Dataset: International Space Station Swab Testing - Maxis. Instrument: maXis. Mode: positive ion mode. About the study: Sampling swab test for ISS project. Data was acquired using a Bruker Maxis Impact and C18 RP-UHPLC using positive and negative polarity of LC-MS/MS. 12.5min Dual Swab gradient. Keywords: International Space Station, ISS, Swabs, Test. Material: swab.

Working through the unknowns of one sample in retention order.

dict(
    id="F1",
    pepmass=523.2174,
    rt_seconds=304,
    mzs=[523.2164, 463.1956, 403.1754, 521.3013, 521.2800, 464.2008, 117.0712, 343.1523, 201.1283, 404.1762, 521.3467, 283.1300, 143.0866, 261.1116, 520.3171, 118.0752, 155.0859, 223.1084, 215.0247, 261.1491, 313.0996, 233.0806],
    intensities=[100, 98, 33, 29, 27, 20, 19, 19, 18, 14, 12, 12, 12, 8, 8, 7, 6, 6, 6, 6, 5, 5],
    label=["precursor", "C22H32NaO9+", "", "", "", "", "C9H9+", "C18H24NaO5+", "C14H17O+", "", "", "C16H20NaO3+", "C11H11+", "", "", "", "C12H11+", "C14H16NaO+", "", "", "", ""]
)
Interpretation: Likely formula C24H36O11 ([M+Na]+, ion C24H36NaO11+).

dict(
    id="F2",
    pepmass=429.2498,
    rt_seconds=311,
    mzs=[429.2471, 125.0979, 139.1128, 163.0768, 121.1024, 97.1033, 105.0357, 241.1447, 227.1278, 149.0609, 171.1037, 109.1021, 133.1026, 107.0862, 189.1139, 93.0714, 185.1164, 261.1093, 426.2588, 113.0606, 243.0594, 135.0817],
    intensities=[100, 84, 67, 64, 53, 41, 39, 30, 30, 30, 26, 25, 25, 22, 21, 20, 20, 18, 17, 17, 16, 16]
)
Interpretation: Ranked ion formulas (unconfirmed): C22H37O8+ (89% of fragment height); C23H33N4O4+ (93% of fragment height). Assuming C22H37O8+: fragments: 241.1447 C13H21O4+, 227.1278 C12H19O4+, 189.1139 C9H17O4+, 185.1164 C10H17O3+, 171.1037 C9H15O3+, 163.0768 C10H11O2+, 149.0609 C9H9O2+, 139.1128 C9H15O+, 135.0817 C9H11O+, 133.1026 C10H13+, 125.0979 C8H13O+, 121.1024 C9H13+, 113.0606 C6H9O2+, 109.1021 C8H13+, 107.0862 C8H11+, 105.0357 C7H5O+, 97.1033 C7H13+, 93.0714 C7H9+. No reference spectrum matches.

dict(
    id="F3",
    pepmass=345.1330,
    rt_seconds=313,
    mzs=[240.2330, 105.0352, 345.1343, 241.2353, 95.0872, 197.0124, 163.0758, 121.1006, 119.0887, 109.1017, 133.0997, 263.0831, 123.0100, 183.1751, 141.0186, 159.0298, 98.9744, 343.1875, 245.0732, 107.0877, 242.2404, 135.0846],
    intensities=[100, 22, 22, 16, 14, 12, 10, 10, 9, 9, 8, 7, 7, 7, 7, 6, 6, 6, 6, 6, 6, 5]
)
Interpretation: Ion formula probably C19H21O6+. A better scan would help confirm this. Much of the strong signal is not assigned to this ion.

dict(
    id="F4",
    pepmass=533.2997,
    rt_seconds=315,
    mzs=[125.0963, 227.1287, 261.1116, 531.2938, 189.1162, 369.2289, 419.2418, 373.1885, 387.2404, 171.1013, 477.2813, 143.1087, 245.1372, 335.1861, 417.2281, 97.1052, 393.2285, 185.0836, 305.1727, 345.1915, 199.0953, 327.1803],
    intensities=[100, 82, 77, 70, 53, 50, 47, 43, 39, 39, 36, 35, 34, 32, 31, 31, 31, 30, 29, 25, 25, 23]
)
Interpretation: Neutral losses: C6H10O4 to 387.2404. Fragments with one fitting formula: 143.1087 C8H15O2+. Formula: undetermined. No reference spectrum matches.

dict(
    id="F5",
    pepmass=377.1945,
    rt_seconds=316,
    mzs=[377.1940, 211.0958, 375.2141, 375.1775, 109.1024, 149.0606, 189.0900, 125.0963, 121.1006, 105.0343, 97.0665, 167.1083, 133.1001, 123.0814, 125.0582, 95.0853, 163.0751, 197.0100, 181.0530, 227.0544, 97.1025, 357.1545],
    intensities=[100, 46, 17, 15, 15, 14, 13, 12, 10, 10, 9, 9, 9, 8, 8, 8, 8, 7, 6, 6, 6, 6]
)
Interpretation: Fragments with one fitting formula: 109.1024 C8H13+, 97.1025 C7H13+. Formula: undetermined. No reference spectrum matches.

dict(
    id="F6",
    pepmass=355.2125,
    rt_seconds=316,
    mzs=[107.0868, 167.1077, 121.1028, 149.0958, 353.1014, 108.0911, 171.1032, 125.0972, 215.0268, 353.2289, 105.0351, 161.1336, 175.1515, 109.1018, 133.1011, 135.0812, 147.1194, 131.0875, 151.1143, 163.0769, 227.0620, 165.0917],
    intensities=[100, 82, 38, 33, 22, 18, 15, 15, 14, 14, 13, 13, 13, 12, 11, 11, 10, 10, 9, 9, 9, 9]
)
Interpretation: Neutral losses: C6H12O6 to 175.1515. Fragments with one fitting formula: 121.1028 C9H13+, 107.0868 C8H11+. Formula: undetermined. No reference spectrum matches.

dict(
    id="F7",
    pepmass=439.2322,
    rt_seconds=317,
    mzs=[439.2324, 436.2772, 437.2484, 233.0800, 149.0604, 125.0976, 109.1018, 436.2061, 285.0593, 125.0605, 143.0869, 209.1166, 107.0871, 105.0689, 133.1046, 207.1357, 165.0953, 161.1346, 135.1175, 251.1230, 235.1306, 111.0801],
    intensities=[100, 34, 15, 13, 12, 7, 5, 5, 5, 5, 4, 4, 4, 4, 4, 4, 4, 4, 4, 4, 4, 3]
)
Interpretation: Fragments with one fitting formula: 107.0871 C8H11+. Formula: undetermined. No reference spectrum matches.

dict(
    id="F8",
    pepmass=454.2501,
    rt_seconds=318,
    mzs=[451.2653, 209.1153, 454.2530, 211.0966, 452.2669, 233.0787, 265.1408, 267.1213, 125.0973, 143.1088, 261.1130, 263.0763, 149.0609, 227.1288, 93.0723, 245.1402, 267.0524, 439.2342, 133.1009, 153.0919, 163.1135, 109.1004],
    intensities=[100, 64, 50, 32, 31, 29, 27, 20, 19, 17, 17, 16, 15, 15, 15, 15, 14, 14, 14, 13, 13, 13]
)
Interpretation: Fragments with one fitting formula: 143.1088 C8H15O2+. Formula: undetermined. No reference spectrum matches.

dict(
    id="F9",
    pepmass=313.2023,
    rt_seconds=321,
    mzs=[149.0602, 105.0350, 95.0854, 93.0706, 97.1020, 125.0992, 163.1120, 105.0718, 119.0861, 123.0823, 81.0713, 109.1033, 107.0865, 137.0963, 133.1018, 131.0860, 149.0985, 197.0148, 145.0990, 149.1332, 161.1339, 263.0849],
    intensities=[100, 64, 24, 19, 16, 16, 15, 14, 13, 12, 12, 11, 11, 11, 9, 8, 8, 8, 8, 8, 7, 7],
    label=["C9H9O2+", "C7H5O+", "C7H11+", "C7H9+", "C7H13+", "", "C11H15O+", "C8H9+", "C9H11+", "C8H11O+", "C6H9+", "C8H13+", "C8H11+", "C9H13O+", "C10H13+", "C10H11+", "", "", "", "C11H17+", "C12H17+", ""]
)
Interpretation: Likely formula C17H28O5 ([M+H]+, ion C17H29O5+).

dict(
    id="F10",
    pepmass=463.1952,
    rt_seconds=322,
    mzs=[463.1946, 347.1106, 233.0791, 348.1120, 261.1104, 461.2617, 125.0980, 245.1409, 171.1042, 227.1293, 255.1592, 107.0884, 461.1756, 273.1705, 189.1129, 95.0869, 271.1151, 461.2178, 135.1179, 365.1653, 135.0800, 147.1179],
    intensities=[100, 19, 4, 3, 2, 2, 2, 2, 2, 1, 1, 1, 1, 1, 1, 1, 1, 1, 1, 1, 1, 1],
    label=["precursor", "C16H20NaO7+", "", "", "", "", "C8H13O+", "C12H21O5+", "", "C12H19O4+", "", "", "", "", "C9H17O4+", "C7H11+", "C11H20NaO6+", "", "C10H15+", "", "", ""]
)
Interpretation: Ion formula probably C22H32NaO9+. A better scan would help confirm this.

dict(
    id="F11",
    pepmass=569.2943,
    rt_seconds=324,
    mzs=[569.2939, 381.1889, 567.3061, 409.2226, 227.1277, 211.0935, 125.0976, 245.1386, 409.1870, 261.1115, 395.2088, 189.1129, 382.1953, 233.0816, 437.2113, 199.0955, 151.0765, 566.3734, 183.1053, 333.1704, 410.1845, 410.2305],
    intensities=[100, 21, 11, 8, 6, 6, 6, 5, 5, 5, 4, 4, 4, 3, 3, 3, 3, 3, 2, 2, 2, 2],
    label=["precursor", "", "", "", "", "C9H16NaO4+", "C8H13O+", "", "C19H30NaO8+", "", "", "C9H17O4+", "", "", "C21H34NaO8+", "", "C9H11O2+", "", "", "C17H26NaO5+", "", ""]
)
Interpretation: Ion formula probably C27H46NaO11+.

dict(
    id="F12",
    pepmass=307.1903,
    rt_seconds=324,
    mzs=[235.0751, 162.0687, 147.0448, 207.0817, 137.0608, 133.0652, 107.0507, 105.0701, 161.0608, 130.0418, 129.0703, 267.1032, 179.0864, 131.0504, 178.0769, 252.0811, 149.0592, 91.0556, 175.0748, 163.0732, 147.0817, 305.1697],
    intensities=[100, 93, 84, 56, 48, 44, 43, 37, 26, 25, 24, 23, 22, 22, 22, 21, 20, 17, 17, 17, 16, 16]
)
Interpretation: Formula: undetermined. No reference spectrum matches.

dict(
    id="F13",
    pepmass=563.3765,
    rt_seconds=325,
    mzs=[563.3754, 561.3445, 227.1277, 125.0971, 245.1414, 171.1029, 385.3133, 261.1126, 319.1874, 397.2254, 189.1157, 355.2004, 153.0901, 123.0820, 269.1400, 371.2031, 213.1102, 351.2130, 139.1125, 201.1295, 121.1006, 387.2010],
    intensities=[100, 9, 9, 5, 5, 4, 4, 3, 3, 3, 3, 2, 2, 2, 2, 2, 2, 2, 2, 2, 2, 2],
    label=["precursor", "", "", "C8H13O+", "C12H21O5+", "C9H15O3+", "", "", "", "", "", "C15H31O9+", "", "C8H11O+", "", "", "C9H18NaO4+", "", "C9H15O+", "C14H17O+", "", ""]
)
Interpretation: Ion formula probably C27H56NaO10+. This ion alone may not settle the call.

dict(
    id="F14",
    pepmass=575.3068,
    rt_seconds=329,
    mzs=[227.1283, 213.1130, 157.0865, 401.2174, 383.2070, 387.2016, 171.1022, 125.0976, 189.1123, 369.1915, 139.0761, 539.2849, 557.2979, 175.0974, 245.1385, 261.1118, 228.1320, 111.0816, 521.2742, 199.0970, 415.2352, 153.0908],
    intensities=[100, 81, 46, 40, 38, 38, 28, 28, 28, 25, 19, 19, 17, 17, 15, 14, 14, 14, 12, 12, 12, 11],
    label=["C12H19O4+", "C11H17O4+", "C8H13O3+", "C20H33O8+", "C20H31O7+", "C19H31O8+", "C9H15O3+", "C8H13O+", "C9H17O4+", "C19H29O7+", "C8H11O2+", "C28H43O10+", "C28H45O11+", "C8H15O4+", "C12H21O5+", "C15H17O4+", "", "C7H11O+", "C28H41O9+", "C10H15O4+", "C21H35O8+", "C9H13O2+"]
)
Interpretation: Ion formula probably C28H47O12+.

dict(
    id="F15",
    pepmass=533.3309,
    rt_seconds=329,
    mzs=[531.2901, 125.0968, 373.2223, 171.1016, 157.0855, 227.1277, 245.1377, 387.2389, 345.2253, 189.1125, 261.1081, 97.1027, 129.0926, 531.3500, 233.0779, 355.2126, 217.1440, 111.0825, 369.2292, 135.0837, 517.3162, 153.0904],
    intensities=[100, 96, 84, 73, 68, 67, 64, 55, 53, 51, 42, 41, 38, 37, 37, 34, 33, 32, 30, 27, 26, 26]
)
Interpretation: Fragments with one fitting formula: 111.0825 C7H11O+, 97.1027 C7H13+. Formula: undetermined. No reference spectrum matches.

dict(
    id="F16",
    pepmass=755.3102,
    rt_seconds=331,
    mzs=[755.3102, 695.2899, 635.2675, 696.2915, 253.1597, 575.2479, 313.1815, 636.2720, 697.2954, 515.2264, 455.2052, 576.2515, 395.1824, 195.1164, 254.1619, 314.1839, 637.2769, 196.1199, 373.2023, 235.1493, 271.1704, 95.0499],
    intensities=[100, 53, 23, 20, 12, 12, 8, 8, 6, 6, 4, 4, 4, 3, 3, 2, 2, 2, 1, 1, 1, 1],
    label=["precursor", "C32H48NaO15+", "", "", "", "C28H40NaO11+", "", "", "", "C26H36NaO9+", "C24H32NaO7+", "", "", "", "", "", "", "", "", "", "", ""]
)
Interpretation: Ion formula probably C34H52NaO17+.

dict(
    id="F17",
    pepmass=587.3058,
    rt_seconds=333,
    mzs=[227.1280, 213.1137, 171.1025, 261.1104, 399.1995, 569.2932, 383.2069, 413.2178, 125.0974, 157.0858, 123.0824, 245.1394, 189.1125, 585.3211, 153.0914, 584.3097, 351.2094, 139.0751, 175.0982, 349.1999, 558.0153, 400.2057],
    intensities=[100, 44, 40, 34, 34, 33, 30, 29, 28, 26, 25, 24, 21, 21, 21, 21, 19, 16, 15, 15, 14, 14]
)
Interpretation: Neutral losses: H2O to 569.2932. Ranked ion formulas (unconfirmed): C29H47O12+ (87% of fragment height); C36H43O7+ (86% of fragment height); C30H43N4O8+ (91% of fragment height). Top candidate: [M+H]+ of C29H46O12. Assuming C29H47O12+: peaks explained: 569.2932 C29H45O11+, 413.2178 C21H33O8+, 399.1995 C20H31O8+, 383.2069 C20H31O7+, 349.1999 C20H29O5+, 261.1104 C15H17O4+, 245.1394 C12H21O5+, 227.1280 C12H19O4+, 213.1137 C11H17O4+, 189.1125 C9H17O4+, 175.0982 C8H15O4+, 171.1025 C9H15O3+, 157.0858 C8H13O3+, 153.0914 C9H13O2+, 139.0751 C8H11O2+, 125.0974 C8H13O+, 123.0824 C8H11O+. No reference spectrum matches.

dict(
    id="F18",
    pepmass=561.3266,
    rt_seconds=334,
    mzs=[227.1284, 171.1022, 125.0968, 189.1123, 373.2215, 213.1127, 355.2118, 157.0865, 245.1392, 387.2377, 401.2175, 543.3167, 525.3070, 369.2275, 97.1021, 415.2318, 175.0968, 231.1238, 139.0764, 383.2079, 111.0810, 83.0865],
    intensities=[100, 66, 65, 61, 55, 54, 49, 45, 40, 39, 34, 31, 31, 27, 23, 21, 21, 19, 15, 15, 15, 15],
    label=["C12H19O4+", "C9H15O3+", "C8H13O+", "C9H17O4+", "C19H33O7+", "C11H17O4+", "C19H31O6+", "C8H13O3+", "C12H21O5+", "C20H35O7+", "C20H33O8+", "C28H47O10+", "C28H45O9+", "C20H33O6+", "C7H13+", "C21H35O8+", "C8H15O4+", "C11H19O5+", "C8H11O2+", "C20H31O7+", "C7H11O+", "C6H11+"]
)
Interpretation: Ion formula probably C28H49O11+.

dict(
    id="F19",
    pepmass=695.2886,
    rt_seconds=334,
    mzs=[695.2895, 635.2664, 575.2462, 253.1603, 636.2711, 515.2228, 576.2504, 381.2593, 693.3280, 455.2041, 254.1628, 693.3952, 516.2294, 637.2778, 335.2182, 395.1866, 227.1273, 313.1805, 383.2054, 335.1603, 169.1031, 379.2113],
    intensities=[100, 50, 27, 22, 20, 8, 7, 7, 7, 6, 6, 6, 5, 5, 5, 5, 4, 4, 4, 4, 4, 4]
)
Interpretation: Neutral losses: C2H4O2 to 635.2664, C6H12O6 to 515.2228. Ranked ion formulas (unconfirmed): C32H48NaO15+ (92% of fragment height). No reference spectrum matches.

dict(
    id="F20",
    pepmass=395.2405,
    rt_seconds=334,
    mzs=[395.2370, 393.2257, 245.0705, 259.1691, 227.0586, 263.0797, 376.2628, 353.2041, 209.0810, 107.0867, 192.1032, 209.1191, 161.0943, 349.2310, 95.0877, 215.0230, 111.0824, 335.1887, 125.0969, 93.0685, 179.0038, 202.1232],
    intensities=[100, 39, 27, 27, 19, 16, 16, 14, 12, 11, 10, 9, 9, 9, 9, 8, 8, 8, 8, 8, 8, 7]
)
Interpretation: Fragments with one fitting formula: 111.0824 C7H11O+, 107.0867 C8H11+, 95.0877 C7H11+. Formula: undetermined. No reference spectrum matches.

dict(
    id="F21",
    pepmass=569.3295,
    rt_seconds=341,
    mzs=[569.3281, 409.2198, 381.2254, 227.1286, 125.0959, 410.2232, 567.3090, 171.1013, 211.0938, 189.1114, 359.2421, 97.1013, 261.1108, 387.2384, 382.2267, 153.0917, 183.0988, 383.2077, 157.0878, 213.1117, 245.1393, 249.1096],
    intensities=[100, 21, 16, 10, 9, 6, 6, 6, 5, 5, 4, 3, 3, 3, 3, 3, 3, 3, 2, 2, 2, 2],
    label=["precursor", "C20H34NaO7+", "", "", "", "", "", "", "C9H16NaO4+", "C9H17O4+", "", "C7H13+", "", "", "", "C9H13O2+", "C8H16NaO3+", "", "C8H13O3+", "", "", "C12H18NaO4+"]
)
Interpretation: Ion formula probably C28H50NaO10+.

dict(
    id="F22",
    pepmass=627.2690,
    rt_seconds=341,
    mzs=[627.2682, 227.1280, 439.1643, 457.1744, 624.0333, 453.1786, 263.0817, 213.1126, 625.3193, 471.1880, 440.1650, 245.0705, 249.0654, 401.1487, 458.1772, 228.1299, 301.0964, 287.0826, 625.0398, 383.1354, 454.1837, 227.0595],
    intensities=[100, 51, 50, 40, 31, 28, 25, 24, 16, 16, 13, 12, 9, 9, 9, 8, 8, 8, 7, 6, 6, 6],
    label=["precursor", "C12H19O4+", "C27H23N2O4+", "C27H25N2O5+", "", "C28H25N2O4+", "C16H11N2O2+", "C11H17O4+", "", "C28H27N2O5+", "", "C16H9N2O+", "C15H9N2O2+", "C24H21N2O4+", "", "", "", "C18H11N2O2+", "", "", "", ""]
)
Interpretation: Ion formula probably C36H39N2O8+. This ion alone may not settle the call.
